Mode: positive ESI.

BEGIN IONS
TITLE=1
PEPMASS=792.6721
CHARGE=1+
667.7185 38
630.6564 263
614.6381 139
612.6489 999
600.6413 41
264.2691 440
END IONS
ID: Tentative composition C48H90NO7+. Retention 1409 s.

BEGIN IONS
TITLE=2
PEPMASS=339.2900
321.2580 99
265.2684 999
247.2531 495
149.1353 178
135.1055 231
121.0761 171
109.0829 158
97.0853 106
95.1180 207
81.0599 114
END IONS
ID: Tentative composition C21H39O3+. This scan alone may not settle the call. Some main peaks are unassigned, so the spectrum may be mixed. Retention 1398 s.

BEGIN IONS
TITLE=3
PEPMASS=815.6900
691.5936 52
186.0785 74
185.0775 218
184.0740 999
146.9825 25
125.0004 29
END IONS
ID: Probably SM 42:2;O2, C47H93N2O6P, as [M+H]+. The selected precursor is its M+2 isotope peak. (p = 0.79). Retention 1378 s.

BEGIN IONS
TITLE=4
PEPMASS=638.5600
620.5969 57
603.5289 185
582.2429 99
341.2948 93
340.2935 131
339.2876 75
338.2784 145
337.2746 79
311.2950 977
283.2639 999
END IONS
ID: Likely inorganic or metal-containing ion. This scan alone may not settle the call. (p = 0.78). Retention 1352 s.

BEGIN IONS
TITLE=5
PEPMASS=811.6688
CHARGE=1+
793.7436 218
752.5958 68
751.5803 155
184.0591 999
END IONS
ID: Tentative composition C47H92N2O6P+. This scan alone may not settle the call. Retention 1329 s.

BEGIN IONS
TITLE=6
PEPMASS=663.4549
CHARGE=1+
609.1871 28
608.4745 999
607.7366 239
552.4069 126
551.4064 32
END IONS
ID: The ion is C42H64O4P+. This scan alone may not settle the call. Retention 1276 s.

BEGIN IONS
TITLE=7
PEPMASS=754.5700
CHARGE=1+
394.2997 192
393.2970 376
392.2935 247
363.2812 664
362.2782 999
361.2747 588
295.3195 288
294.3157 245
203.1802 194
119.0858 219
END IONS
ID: Fragments with one fitting formula: 119.0858 C9H11+. Retention 1312 s.

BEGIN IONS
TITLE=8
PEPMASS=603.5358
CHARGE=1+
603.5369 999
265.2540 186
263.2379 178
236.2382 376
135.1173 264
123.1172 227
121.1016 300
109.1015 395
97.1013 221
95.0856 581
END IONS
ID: Likely formula C39H72O5 ([M+H-H2O]+, ion C39H71O4+). Class: Glycerolipids. (p = 0.87). Retention 1414 s.
Fragment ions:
- 95.0856 = C7H11+
- 97.1013 = C7H13+
- 109.1015 = C8H13+
- 121.1016 = C9H13+
- 123.1172 = C9H15+
- 135.1173 = C10H15+
- 263.2379 = C18H31O+
- 265.2540 = C18H33O+
- 603.5369 = C39H71O4+ (precursor)

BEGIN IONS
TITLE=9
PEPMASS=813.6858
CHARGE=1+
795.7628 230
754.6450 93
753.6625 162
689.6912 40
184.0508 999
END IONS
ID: Probably SM 42:2;O2, C47H93N2O6P, as [M+H]+. (p = 0.80). Retention 1384 s.
Fragment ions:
- 689.6912 = C45H89N2O2+
- 753.6625 = C45H90N2O4P+ (loss of C2H4O2)
- 754.6450 = C45H89NO5P+ (loss of C2H5NO)

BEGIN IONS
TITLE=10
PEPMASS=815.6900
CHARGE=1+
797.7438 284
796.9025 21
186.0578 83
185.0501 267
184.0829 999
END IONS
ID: Tentative composition C47H94N2O6P+. The selected precursor is its M+2 isotope peak. Retention 1395 s.

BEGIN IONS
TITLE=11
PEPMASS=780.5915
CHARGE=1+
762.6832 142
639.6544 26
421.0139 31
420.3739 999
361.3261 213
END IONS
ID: Tentative composition C45H83NO7P+. Class: Glycerophospholipids. This scan alone may not settle the call. (p = 0.85). Retention 1384 s.

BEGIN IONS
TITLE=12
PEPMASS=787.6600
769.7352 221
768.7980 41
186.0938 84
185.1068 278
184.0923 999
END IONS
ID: Tentative composition C45H90N2O6P+. The selected precursor is its M+2 isotope peak. Retention 1331 s.

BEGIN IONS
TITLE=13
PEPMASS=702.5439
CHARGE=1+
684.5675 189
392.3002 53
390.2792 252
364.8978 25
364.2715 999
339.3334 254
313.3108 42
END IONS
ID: The ion is C39H77NO7P+. This scan alone may not settle the call. Retention 1305 s.

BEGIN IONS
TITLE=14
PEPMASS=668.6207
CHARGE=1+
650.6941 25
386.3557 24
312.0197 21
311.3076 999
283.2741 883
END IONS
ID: Tentative composition C41H82NO5+. This scan alone may not settle the call. Some main peaks are unassigned, so the spectrum may be mixed. Retention 1417 s.

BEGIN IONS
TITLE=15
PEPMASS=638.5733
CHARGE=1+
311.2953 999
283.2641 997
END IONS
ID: Tentative composition C39H76NO5+. Retention 1412 s.
Fragment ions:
- 283.2641 = C18H35O2+
- 311.2953 = C20H39O2+

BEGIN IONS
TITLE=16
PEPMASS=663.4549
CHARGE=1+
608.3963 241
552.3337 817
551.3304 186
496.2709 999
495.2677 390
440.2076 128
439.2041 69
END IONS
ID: Likely Tris(2,4-di-tert-butylphenyl)phosphate, CC(C)(C)c1ccc(OP(=O)(Oc2ccc(C(C)(C)C)cc2C(C)(C)C)Oc2ccc(C(C)(C)C)cc2C(C)(C)C)c(C(C)(C)C)c1 (C42H63O4P, [M+H]+). Retention 1276 s.

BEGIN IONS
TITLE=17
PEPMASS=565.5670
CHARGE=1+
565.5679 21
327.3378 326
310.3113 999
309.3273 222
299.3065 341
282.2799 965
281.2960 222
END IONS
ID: [M+H]+ of C36H72N2O2; probably N-[2-(hexadecanoylamino)ethyl]octadecanamide, CCCCCCCCCCCCCCCCCC(=O)NCCNC(=O)CCCCCCCCCCCCCCC or a near isomer. Class: Fatty Acyls. (p = 0.73). Retention 1370 s.
Fragment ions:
- 281.2960 = C18H37N2+
- 282.2799 = C18H36NO+
- 299.3065 = C18H39N2O+
- 309.3273 = C20H41N2+
- 310.3113 = C20H40NO+
- 327.3378 = C20H43N2O+
- 565.5679 = C36H73N2O2+ (precursor)
Structure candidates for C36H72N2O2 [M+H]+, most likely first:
- N-[2-(hexadecanoylamino)ethyl]octadecanamide, CCCCCCCCCCCCCCCCCC(=O)NCCNC(=O)CCCCCCCCCCCCCCC (73%)
- other (27%)

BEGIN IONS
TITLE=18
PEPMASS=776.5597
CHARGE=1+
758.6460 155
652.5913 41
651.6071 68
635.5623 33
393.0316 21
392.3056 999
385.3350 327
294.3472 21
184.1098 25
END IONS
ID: Tentatively the lipid PE 40:5 (C45H80NO8P, [M+H-H2O]+). (p = 0.67). Retention 1288 s.
Fragment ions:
- 385.3350 = C26H43NO+•

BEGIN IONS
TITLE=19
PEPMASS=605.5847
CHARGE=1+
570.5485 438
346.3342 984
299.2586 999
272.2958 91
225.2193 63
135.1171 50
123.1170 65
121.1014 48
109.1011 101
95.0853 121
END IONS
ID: Mass differences fit H2O + NH3 to 570.5485. Fragments with one fitting formula: 135.1171 C10H15+, 123.1170 C9H15+, 109.1011 C8H13+, 95.0853 C7H11+. Retention 1360 s.

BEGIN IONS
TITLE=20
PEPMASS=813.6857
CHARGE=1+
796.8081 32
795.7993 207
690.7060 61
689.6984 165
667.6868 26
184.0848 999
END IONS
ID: Probably SM 42:2;O2, C47H93N2O6P, as [M+H]+. This scan alone may not settle the call. (p = 0.79). Retention 1376 s.
Fragment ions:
- 184.0848 = C8H12N2O3+•

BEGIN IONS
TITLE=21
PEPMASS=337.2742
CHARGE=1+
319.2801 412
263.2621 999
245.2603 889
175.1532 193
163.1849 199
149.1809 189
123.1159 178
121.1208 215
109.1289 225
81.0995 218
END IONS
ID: Tentative composition C21H37O3+. Some main peaks are unassigned, so the spectrum may be mixed. Retention 1348 s.

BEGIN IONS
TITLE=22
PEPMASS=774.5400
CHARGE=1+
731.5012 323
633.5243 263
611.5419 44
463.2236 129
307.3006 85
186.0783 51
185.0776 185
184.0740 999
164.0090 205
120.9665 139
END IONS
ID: Tentative composition C43H78NNaO7P+. Class: Glycerophospholipids. This scan alone may not settle the call. (p = 0.76). Retention 1312 s.
Fragment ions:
- 164.0090 = C2H8NNaO4P+
- 307.3006 = C21H39O+
- 463.2236 = C23H37NaO6P+
- 611.5419 = C41H71O3+
- 731.5012 = C41H73NaO7P+ (loss of C2H5N)

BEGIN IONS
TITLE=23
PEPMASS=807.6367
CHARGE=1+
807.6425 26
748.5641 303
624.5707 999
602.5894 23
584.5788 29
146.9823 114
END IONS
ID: Tentatively the lipid SM 40:2;O2 (C45H89N2O6P, [M+Na]+). (p = 0.51). Retention 1343 s.
Fragment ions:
- 146.9823 = C2H5NaO4P+
- 748.5641 = C42H80NNaO6P+ (loss of C3H9N)
- 807.6425 = C45H89N2NaO6P+ (precursor)

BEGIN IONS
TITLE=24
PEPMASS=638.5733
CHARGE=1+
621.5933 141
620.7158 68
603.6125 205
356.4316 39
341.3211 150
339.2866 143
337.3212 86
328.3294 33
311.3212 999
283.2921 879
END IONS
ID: The ion is C39H76NO5+. This scan alone may not settle the call. Retention 1412 s.

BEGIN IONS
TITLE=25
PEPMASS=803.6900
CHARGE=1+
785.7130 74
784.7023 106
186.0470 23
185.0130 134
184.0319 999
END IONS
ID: Tentative composition C46H94N2O6P+. The selected precursor is its M+2 isotope peak. (p = 0.56). Retention 1434 s.

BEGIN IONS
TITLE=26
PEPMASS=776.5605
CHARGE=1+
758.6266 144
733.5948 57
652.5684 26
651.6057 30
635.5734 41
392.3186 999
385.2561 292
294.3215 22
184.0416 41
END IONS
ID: The ion is C45H79NO7P+. This scan alone may not settle the call. (p = 0.97). Retention 1298 s.
Fragment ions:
- 392.3186 = C24H42NO3+

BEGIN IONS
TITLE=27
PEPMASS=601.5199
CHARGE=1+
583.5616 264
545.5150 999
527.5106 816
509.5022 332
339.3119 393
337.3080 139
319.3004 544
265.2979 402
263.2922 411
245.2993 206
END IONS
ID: Tentative composition C39H69O4+. This scan alone may not settle the call. Retention 1347 s.

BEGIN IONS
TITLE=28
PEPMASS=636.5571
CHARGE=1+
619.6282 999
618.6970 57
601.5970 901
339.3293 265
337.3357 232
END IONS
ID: Likely inorganic or metal-containing ion. (p = 0.80). Retention 1358 s.

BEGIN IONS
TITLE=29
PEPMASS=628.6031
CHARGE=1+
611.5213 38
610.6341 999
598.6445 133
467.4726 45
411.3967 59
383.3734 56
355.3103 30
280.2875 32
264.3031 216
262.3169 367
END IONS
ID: Likely inorganic or metal-containing ion. (p = 0.80). Retention 1420 s.

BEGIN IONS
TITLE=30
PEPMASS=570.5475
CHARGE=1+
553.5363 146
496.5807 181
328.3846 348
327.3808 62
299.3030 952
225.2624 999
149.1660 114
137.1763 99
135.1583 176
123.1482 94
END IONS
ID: Tentative composition C35H72NO4+. This scan alone may not settle the call. Retention 1361 s.

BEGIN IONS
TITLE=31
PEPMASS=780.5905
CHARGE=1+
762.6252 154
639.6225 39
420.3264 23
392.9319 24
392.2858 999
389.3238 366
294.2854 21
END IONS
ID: The ion is C45H83NO7P+. Class: Glycerophospholipids. This scan alone may not settle the call. (p = 0.92). Retention 1368 s.

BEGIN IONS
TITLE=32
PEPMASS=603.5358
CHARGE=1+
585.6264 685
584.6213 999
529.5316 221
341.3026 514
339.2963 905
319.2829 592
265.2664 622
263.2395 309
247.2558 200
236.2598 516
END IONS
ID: Tentative composition C39H71O4+. Retention 1415 s.

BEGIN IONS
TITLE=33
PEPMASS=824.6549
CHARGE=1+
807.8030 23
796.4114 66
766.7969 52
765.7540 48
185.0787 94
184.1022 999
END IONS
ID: Tentative composition C48H91NO7P+. This scan alone may not settle the call. (p = 0.89). Retention 1376 s.

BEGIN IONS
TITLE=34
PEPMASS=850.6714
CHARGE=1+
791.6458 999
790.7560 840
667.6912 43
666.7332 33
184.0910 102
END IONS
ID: The ion is C50H93NO7P+. This scan alone may not settle the call. Some main peaks are unassigned, so the spectrum may be mixed. Retention 1431 s.

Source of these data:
MS platform: LTQ Velos ETD
This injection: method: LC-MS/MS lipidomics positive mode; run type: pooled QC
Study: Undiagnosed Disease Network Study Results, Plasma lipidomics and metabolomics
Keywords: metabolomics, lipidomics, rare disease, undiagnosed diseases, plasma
